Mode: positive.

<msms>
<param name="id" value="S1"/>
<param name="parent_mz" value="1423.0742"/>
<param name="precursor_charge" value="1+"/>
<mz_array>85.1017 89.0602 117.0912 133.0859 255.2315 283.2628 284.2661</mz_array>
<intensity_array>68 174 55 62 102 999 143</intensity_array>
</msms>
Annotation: Small ions: 89.0602 C4H9O2+, 85.1017 C6H13+. No formula scored well. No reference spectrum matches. RT 404 s.

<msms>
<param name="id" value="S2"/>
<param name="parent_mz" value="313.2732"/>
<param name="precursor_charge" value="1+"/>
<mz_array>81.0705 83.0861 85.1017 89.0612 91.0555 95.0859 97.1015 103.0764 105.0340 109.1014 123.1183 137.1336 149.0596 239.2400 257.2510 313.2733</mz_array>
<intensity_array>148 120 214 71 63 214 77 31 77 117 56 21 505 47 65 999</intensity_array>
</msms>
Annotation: Composition C19H37O3+; not identified further. Possibly formed in the source. RT 405 s.
Annotated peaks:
  81.0705 C6H9+
  83.0861 C6H11+
  85.1017 C6H13+
  95.0859 C7H11+
  97.1015 C7H13+
  103.0764 C5H11O2+
  109.1014 C8H13+
  137.1336 C10H17+
  313.2733 precursor

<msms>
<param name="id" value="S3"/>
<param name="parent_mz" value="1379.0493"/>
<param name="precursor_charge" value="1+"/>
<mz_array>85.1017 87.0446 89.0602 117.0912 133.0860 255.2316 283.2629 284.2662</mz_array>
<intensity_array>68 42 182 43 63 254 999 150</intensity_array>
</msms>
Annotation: Small ions: 89.0602 C4H9O2+, 85.1017 C6H13+. No formula scored well. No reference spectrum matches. RT 414 s.

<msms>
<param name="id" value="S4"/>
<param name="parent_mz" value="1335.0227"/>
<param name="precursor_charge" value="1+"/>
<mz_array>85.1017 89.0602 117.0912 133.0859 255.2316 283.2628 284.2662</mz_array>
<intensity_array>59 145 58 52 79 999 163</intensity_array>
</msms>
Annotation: Small ions: 89.0602 C4H9O2+, 85.1017 C6H13+. No formula scored well. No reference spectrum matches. RT 417 s.

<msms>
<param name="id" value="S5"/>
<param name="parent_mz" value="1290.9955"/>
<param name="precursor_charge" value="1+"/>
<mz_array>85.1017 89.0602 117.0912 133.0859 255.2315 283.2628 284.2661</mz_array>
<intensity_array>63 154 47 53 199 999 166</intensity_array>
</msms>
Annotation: Small ions: 89.0602 C4H9O2+, 85.1017 C6H13+. No formula scored well. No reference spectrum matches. RT 430 s.

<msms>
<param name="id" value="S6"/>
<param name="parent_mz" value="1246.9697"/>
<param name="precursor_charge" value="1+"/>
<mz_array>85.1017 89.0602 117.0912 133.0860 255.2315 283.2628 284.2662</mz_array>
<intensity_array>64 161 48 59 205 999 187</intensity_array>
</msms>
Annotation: Small ions: 89.0602 C4H9O2+, 85.1017 C6H13+. No formula scored well. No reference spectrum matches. RT 439 s.

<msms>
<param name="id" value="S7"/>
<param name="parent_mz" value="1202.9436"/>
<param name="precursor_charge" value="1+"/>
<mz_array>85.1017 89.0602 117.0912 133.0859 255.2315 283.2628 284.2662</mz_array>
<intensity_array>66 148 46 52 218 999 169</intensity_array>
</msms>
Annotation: Small ions: 89.0602 C4H9O2+, 85.1017 C6H13+. No formula scored well. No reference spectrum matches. RT 449 s.

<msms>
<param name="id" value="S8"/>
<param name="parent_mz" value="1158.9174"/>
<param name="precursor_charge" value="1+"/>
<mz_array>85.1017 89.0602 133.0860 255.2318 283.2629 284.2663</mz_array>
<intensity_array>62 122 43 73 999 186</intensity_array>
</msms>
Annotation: Small ions: 89.0602 C4H9O2+, 85.1017 C6H13+. No formula scored well. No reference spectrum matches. RT 453 s.

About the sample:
Listed for the study as a whole: Homo sapiens, environmental samples
Mass spectrometer: Orbitrap (Q-Exactive)
Study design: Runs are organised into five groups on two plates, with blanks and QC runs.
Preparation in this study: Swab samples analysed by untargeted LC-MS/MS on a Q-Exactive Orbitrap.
Sample: material: swab
Accession: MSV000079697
